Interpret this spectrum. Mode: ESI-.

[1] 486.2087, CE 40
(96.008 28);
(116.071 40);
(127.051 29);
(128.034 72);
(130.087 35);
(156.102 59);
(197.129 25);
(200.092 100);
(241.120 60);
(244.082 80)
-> Low-mass fragments fit 128.034 C5H6NO3-, 116.071 C5H10NO2-, 96.008 C4H2NO2-. Eluted at 217 s.
